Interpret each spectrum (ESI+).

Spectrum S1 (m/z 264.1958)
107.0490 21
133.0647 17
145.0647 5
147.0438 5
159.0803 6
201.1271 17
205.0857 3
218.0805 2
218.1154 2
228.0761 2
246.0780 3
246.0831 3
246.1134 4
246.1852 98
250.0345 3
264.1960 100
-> [M+H]+ of C16H25NO2, probably Desvenlafaxine, CN(C)CC(c1ccc(O)cc1)C1(O)CCCCC1. Likely class: Organooxygen compounds. RT 4.3 min.
Peak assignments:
- 107.0490 C7H7O+ (C9H19NO lost)
- 133.0647 C9H9O+ (C7H17NO lost)
- 145.0647 C10H9O+ (C6H17NO lost)
- 201.1271 C14H17O+ (C2H9NO lost)
- 246.1852 C16H24NO+ (H2O lost)
- 264.1960 C16H26NO2+ (precursor)
Candidates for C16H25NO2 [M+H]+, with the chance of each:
- Desvenlafaxine, CN(C)CC(c1ccc(O)cc1)C1(O)CCCCC1: 0.76
- something else: 0.24

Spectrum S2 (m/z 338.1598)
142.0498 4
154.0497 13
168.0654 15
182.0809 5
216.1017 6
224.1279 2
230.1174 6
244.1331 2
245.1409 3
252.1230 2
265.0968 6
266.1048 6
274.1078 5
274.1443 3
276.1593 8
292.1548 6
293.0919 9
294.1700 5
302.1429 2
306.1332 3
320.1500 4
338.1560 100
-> Mass differences fit H2O to 320.1500, CO2 to 294.1700, CH2O2 to 292.1548, CH2O2 + H2O to 274.1443. Fragments with one fitting formula: 168.0654 C8H10NO3+, 154.0497 C7H8NO3+, 142.0498 C6H8NO3+. RT 4.1 min.

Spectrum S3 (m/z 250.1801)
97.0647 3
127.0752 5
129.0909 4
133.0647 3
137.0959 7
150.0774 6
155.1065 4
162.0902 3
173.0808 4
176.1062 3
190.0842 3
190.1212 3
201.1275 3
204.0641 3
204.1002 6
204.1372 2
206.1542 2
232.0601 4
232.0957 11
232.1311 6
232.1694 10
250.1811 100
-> Likely formula C15H23NO2 ([M+H]+, ion C15H24NO2+). RT 4.2 min.

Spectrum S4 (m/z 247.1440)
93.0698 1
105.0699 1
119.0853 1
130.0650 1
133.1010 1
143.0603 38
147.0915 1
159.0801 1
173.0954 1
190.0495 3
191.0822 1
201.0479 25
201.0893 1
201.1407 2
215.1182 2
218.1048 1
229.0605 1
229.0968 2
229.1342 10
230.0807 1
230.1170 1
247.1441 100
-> Best ion formula, uncertain: C14H19N2O2+. RT 4.1 min.
Peak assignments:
- 143.0603 C9H7N2+ (C5H12O2 lost)
- 215.1182 C13H15N2O+ (CH4O lost)
- 229.1342 C14H17N2O+ (H2O lost)
- 247.1441 C14H19N2O2+ (precursor)

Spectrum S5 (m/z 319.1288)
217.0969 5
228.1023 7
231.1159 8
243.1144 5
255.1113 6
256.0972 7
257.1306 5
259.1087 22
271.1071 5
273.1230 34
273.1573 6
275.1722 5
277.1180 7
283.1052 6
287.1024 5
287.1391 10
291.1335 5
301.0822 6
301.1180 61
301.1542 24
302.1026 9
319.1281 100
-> Best ion formula, uncertain: C16H19N2O5+. RT 4.2 min.
Peak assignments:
- 217.0969 C12H13N2O2+ (C4H6O3 lost)
- 228.1023 C14H14NO2+ (C2H5NO3 lost)
- 256.0972 C15H14NO3+ (CH5NO2 lost)
- 271.1071 C15H15N2O3+ (CH4O2 lost)
- 273.1230 C15H17N2O3+ (CH2O2 lost)
- 277.1180 C14H17N2O4+ (C2H2O lost)
- 287.1024 C15H15N2O4+ (CH4O lost)
- 291.1335 C15H19N2O4+ (CO lost)
- 301.1180 C16H17N2O4+ (H2O lost)
- 302.1026 C16H16NO5+ (NH3 lost)
- 319.1281 C16H19N2O5+ (precursor)

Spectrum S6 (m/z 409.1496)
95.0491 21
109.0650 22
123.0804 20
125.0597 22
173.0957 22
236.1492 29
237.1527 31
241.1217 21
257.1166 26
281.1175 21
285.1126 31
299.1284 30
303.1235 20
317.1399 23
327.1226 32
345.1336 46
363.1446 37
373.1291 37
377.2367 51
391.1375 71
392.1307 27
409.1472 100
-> [M+H]+ of C20H24O9; a weak lead is Eurycomanone, C=C1C(O)C2(O)OCC34C(CC5C(C)=CC(=O)C(O)C5(C)C23)OC(=O)C(O)C14O or something close to it. RT 4.3 min.
Peak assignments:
- 95.0491 C6H7O+
- 109.0650 C7H9O+
- 123.0804 C8H11O+
- 125.0597 C7H9O2+
- 173.0957 C12H13O+
- 241.1217 C16H17O2+ (C4H8O7 lost)
- 257.1166 C16H17O3+ (C4H8O6 lost)
- 281.1175 C18H17O3+ (C2H8O6 lost)
- 285.1126 C17H17O4+ (C3H8O5 lost)
- 299.1284 C18H19O4+ (C2H6O5 lost)
- 303.1235 C17H19O5+ (C3H6O4 lost)
- 327.1226 C19H19O5+ (CH6O4 lost)
- 345.1336 C19H21O6+ (CH2O2 + H2O lost)
- 363.1446 C19H23O7+ (CH2O2 lost)
- 373.1291 C20H21O7+ (2 H2O lost)
- 391.1375 C20H23O8+ (H2O lost)
- 409.1472 C20H25O9+ (precursor)
Candidates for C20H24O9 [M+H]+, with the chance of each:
- Eurycomanone, C=C1C(O)C2(O)OCC34C(CC5C(C)=CC(=O)C(O)C5(C)C23)OC(=O)C(O)C14O: 0.18
- CC1=CC(=O)C(O)C2(C)C1CC1OC(=O)C(O)C3(O)C(C)C4(O)C(=O)OCC13C42: 0.07
- something else: 0.75

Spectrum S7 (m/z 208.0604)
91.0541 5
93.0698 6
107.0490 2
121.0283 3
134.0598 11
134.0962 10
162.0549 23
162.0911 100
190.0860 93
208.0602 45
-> Best ion formula, uncertain: C10H10NO4+. The call may need more than this one scan. Some main peaks are unassigned, so the spectrum may be mixed. RT 4.3 min.

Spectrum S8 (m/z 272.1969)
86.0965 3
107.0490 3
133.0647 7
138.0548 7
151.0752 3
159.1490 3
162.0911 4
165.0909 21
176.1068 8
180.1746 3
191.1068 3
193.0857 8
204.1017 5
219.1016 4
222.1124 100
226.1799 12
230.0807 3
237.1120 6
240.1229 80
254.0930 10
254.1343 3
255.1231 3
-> Best ion formula, uncertain: C13H26N3O3+. A better scan would help confirm this. Some main peaks are unassigned, so the spectrum may be mixed. RT 4.2 min.

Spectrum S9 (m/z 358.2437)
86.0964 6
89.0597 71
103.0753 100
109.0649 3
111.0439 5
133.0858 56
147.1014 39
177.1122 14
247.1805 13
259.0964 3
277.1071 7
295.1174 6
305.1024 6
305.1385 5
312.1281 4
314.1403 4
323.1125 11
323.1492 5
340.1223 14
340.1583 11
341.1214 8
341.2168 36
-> [M+NH4]+ of C15H32O8; a weak lead is COCCOCCOCCOCCOCCOCCOCCO or something close to it. RT 4.0 min.
Peak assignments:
- 89.0597 C4H9O2+
- 103.0753 C5H11O2+
- 111.0439 C6H7O2+
- 147.1014 C7H15O3+
- 177.1122 C8H17O4+ (C7H19NO4 lost)
- 341.2168 C15H33O8+ (NH3 lost)
Candidates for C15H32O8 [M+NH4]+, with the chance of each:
- COCCOCCOCCOCCOCCOCCOCCO: 0.40
- something else: 0.60

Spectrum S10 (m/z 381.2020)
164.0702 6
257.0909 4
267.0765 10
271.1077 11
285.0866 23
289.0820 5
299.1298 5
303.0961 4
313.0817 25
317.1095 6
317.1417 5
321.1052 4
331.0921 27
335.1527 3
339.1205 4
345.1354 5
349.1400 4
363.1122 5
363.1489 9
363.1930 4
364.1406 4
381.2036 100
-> Unassigned. RT 4.0 min.

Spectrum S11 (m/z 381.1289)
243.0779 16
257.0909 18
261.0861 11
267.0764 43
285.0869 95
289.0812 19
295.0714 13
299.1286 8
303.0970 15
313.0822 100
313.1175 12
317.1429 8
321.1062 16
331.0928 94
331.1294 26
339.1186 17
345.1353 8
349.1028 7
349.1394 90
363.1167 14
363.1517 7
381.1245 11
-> Likely formula C17H20N2O8 ([M+H]+, ion C17H21N2O8+). RT 4.1 min.
Peak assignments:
- 261.0861 C13H13N2O4+ (C4H8O4 lost)
- 267.0764 C15H11N2O3+ (C2H10O5 lost)
- 285.0869 C15H13N2O4+ (C2H8O4 lost)
- 289.0812 C14H13N2O5+ (C3H8O3 lost)
- 295.0714 C16H11N2O4+ (CH10O4 lost)
- 303.0970 C15H15N2O5+ (C2H6O3 lost)
- 313.0822 C16H13N2O5+ (CH8O3 lost)
- 331.0928 C16H15N2O6+ (CH6O2 lost)
- 339.1186 C15H19N2O7+ (C2H2O lost)
- 349.1028 C16H17N2O7+ (CH4O lost)
- 381.1245 C17H21N2O8+ (precursor)

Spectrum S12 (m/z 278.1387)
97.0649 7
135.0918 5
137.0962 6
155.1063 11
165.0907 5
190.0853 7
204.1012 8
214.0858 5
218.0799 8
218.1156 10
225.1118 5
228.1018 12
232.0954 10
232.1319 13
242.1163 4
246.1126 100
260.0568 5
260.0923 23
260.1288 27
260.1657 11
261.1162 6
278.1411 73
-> Likely formula C15H19NO4 ([M+H]+, ion C15H20NO4+). RT 4.4 min.
Peak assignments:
- 97.0649 C6H9O+ (C9H11NO3 lost)
- 137.0962 C9H13O+ (C6H7NO3 lost)
- 155.1063 C9H15O2+ (C6H5NO2 lost)
- 165.0907 C10H13O2+ (C5H7NO2 lost)
- 190.0853 C11H12NO2+ (C4H8O2 lost)
- 204.1012 C12H14NO2+ (C3H6O2 lost)
- 214.0858 C13H12NO2+ (C2H8O2 lost)
- 225.1118 C12H17O4+ (C3H3N lost)
- 228.1018 C14H14NO2+ (CH6O2 lost)
- 246.1126 C14H16NO3+ (CH4O lost)
- 260.1288 C15H18NO3+ (H2O lost)
- 278.1411 C15H20NO4+ (precursor)

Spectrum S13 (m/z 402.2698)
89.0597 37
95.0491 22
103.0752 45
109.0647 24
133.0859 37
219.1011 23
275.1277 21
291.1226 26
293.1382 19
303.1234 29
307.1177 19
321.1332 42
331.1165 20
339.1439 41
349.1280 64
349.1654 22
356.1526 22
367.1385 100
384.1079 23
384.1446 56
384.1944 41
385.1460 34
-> Likely formula C17H36O9 ([M+NH4]+, ion C17H40NO9+). RT 4.3 min.

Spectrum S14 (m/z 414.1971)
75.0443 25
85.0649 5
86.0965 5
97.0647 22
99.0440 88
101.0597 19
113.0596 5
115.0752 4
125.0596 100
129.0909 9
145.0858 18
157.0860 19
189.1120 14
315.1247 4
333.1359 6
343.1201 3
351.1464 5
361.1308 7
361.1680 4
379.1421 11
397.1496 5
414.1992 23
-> Likely formula C16H28O11 ([M+NH4]+, ion C16H32NO11+). RT 4.2 min.
Peak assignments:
- 75.0443 C3H7O2+
- 85.0649 C5H9O+
- 97.0647 C6H9O+
- 99.0440 C5H7O2+
- 101.0597 C5H9O2+
- 113.0596 C6H9O2+
- 115.0752 C6H11O2+
- 125.0596 C7H9O2+
- 129.0909 C7H13O2+
- 145.0858 C7H13O3+
- 157.0860 C8H13O3+
- 189.1120 C9H17O4+
- 414.1992 C16H32NO11+ (precursor)

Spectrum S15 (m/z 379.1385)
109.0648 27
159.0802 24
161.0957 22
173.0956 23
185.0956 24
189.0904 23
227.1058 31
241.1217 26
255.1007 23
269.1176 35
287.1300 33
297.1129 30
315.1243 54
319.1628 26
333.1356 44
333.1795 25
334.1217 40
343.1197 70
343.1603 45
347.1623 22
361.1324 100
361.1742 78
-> Fragments with one fitting formula: 109.0648 C7H9O+. RT 4.0 min.

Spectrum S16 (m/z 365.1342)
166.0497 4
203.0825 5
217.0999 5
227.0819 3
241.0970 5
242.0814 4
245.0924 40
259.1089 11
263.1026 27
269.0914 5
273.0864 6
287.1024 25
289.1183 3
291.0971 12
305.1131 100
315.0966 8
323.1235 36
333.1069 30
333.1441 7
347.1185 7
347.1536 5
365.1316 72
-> Formula candidates: C17H21N2O7+ (83% of fragment height). Top candidate: [M+H]+ of C17H20N2O7. If C17H21N2O7+: assigned ions: 333.1069 C16H17N2O6+, 323.1235 C15H19N2O6+, 315.0966 C16H15N2O5+, 305.1131 C15H17N2O5+, 291.0971 C14H15N2O5+, 287.1024 C15H15N2O4+, 273.0864 C14H13N2O4+, 269.0914 C15H13N2O3+, 263.1026 C13H15N2O4+, 245.0924 C13H13N2O3+, 241.0970 C14H13N2O2+, 166.0497 C8H8NO3+. Mass differences fit CH4O to 333.1069, C2H2O to 323.1235, C2H4O2 to 305.1131. RT 4.4 min.

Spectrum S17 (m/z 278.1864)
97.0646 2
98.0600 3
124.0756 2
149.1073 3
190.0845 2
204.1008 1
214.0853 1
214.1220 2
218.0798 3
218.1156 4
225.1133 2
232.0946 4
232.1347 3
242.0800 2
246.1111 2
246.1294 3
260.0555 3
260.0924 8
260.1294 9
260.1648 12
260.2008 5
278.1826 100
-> Fragments with one fitting formula: 149.1073 C9H13N2+, 124.0756 C7H10NO+, 98.0600 C5H8NO+, 97.0646 C6H9O+. RT 4.2 min.

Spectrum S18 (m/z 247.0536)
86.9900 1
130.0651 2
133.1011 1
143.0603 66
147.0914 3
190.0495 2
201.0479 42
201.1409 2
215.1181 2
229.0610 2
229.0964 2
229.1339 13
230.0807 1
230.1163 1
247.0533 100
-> [M+H]+ of C12H10N2O2S; best candidate, uncertain: Dihydrocamalexic acid, O=C(O)C1CSC(c2c[nH]c3ccccc23)=N1. RT 4.1 min.
Peak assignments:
- 143.0603 C9H7N2+ (C3H4O2S lost)
- 147.0914 C9H11N2+ (C3O2S lost)
- 201.0479 C11H9N2S+ (CH2O2 lost)
- 247.0533 C12H11N2O2S+ (precursor)
Candidates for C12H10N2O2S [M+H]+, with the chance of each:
- Dihydrocamalexic acid, O=C(O)C1CSC(c2c[nH]c3ccccc23)=N1: 0.57
- O=C(O)C1CSC(c2cccc3[nH]ccc23)=N1: 0.03
- something else: 0.40

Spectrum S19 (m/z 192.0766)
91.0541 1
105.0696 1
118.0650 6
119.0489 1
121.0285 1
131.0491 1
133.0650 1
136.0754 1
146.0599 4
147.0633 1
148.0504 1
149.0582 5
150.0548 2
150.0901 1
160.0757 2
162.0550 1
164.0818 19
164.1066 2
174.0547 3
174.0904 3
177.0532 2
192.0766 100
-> Likely formula C9H9N3O2 ([M+H]+, ion C9H10N3O2+). RT 4.3 min.
Peak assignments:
- 105.0696 C8H9+ (CHN3O2 lost)
- 118.0650 C8H8N+ (CH2N2O2 lost)
- 119.0489 C8H7O+ (CH3N3O lost)
- 121.0285 C7H5O2+ (C2H5N3 lost)
- 148.0504 C7H6N3O+ (C2H4O lost)
- 149.0582 C7H7N3O+•
- 150.0548 C8H8NO2+ (CH2N2 lost)
- 164.0818 C8H10N3O+ (CO lost)
- 177.0532 C8H7N3O2+•
- 192.0766 C9H10N3O2+ (precursor)

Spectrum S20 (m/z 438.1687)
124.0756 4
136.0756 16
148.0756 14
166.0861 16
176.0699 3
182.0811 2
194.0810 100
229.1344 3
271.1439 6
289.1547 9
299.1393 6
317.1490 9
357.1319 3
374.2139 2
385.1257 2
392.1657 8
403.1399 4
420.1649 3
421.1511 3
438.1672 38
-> Likely formula C20H27N3O6S ([M+H]+, ion C20H28N3O6S+). RT 4.1 min.
Peak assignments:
- 124.0756 C7H10NO+
- 136.0756 C8H10NO+
- 148.0756 C9H10NO+
- 166.0861 C9H12NO2+
- 194.0810 C10H12NO3+
- 271.1439 C16H19N2O2+ (C4H9NO4S lost)
- 289.1547 C16H21N2O3+ (C4H7NO3S lost)
- 299.1393 C17H19N2O3+ (C3H9NO3S lost)
- 317.1490 C17H21N2O4+ (C3H7NO2S lost)
- 438.1672 C20H28N3O6S+ (precursor)

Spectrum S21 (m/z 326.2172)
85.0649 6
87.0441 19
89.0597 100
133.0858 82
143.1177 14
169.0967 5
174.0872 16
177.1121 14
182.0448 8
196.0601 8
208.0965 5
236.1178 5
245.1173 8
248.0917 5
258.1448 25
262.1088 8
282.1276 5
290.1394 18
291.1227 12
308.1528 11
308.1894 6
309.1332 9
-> Formula candidates: C14H32NO7+ (38% of fragment height). Fragments with one fitting formula: 174.0872 C6H12N3O3+, 169.0967 C8H13N2O2+, 143.1177 C7H15N2O+, 89.0597 C4H9O2+, 87.0441 C4H7O2+, 85.0649 C5H9O+. Often a marker: 89.0597 (polyethylene glycol unit); isomers are possible. RT 4.1 min.

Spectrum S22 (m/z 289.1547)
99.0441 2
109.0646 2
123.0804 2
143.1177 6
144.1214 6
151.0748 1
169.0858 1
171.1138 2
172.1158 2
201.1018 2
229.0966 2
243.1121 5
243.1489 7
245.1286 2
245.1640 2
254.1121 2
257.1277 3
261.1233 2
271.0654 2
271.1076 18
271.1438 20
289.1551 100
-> Best ion formula, uncertain: C16H21N2O3+. RT 4.2 min.
Peak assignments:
- 99.0441 C5H7O2+ (C11H14N2O lost)
- 109.0646 C7H9O+ (C9H12N2O2 lost)
- 123.0804 C8H11O+ (C8H10N2O2 lost)
- 143.1177 C7H15N2O+ (C9H6O2 lost)
- 151.0748 C9H11O2+ (C7H10N2O lost)
- 169.0858 C9H13O3+ (C7H8N2 lost)
- 201.1018 C12H13N2O+ (C4H8O2 lost)
- 229.0966 C13H13N2O2+ (C3H8O lost)
- 243.1121 C14H15N2O2+ (C2H6O lost)
- 243.1489 C15H19N2O+ (CH2O2 lost)
- 245.1286 C14H17N2O2+ (C2H4O lost)
- 245.1640 C15H21N2O+ (CO2 lost)
- 257.1277 C15H17N2O2+ (CH4O lost)
- 261.1233 C14H17N2O3+ (C2H4 lost)
- 271.1438 C16H19N2O2+ (H2O lost)
- 289.1551 C16H21N2O3+ (precursor)

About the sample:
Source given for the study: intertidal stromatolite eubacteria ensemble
Instrument: Q Exactive
Preparation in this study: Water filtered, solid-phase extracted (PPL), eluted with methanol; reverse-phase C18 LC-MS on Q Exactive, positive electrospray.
This injection: method: C18 reverse phase, positive ESI, Q Exactive; setting: stromatolite barrage pool; site: S8; material: pool water (dissolved organic matter)
Project: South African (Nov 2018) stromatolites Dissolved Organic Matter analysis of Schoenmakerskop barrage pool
